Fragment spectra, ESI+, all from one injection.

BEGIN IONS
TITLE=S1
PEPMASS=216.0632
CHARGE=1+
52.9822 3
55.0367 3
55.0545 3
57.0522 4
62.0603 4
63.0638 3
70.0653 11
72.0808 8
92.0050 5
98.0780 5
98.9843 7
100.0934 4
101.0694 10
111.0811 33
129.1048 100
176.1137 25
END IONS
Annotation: Best ion formula, uncertain: C5H15NO6P+. Some main peaks are unassigned, so the spectrum may be mixed. tR 762 s. Collision energy 53.

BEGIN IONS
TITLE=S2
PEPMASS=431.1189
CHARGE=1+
62.0604 8 C2H8NO+
98.9844 9 H4O4P+
102.9521 2
198.0527 5 C5H13NO5P+
216.0634 100 C5H15NO6P+
380.2374 3
431.1179 8 C10H29N2O12P2+ precursor
END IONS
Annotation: Best ion formula, uncertain: C10H29N2O12P2+. (p = 0.84). tR 765 s. Collision energy 53.

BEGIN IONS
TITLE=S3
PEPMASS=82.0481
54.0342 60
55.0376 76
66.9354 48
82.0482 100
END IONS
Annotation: Composition C4H5N2+; not identified further. What was isolated is the M+1 isotope of that ion. tR 765 s. Collision energy 53.

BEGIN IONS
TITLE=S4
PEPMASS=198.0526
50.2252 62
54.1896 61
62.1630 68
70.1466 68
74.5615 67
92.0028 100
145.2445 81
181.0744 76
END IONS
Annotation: Best ion formula, uncertain: C5H13NO5P+. Another ion of the same compound would help confirm this. Some main peaks are unassigned, so the spectrum may be mixed. tR 765 s. Collision energy 53.

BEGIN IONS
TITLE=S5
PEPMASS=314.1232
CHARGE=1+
53.0390 5 C4H5+
77.0388 4
91.0544 23 C7H7+
93.0700 12 C7H9+
95.0493 26 C6H7O+
103.0544 24 C8H7+
105.0449 9
121.0650 100 C8H9O+
138.0916 12 C8H12NO+
314.1238 20 C14H20NO7+ precursor
END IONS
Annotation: Likely Tyramine glucuronide, NCCc1ccc(OC2OC(C(=O)O)C(O)C(O)C2O)cc1 or a close isomer (C14H19NO7, [M+H]+). (p = 0.73). tR 768 s. Collision energy 53.
Ranked candidates for C14H19NO7 [M+H]+: Tyramine glucuronide, NCCc1ccc(OC2OC(C(=O)O)C(O)C(O)C2O)cc1, p=26% | something else, p=74%

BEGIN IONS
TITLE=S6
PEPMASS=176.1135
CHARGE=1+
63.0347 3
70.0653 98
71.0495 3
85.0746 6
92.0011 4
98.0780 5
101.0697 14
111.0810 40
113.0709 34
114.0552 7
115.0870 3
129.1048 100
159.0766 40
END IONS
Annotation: No annotation. tR 768 s. Collision energy 53.

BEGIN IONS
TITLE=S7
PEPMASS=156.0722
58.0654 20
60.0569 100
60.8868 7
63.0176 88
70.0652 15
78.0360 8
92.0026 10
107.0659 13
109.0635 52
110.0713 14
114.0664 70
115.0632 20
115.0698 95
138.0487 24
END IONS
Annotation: Not annotated. tR 768 s. Collision energy 53.

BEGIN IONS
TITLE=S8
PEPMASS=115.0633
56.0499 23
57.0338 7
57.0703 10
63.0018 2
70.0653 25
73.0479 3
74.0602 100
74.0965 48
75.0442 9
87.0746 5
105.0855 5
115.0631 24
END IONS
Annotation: Small ions: 75.0442 C3H7O2+, 74.0602 C3H8NO+, 70.0653 C4H8N+, 57.0703 C4H9+, 57.0338 C3H5O+, 56.0499 C3H6N+. The spectrum may be mixed. tR 769 s. Collision energy 53.

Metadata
Source: Mus musculus
MS platform: Thermo Q Exactive Orbitrap
Study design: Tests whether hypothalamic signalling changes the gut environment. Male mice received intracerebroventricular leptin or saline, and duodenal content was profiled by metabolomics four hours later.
This injection: dose: 3 µg per mouse; material: duodenum intestinal content; time: 4 h after injection; treatment: intracerebroventricular leptin; treatment group: Leptin
Project: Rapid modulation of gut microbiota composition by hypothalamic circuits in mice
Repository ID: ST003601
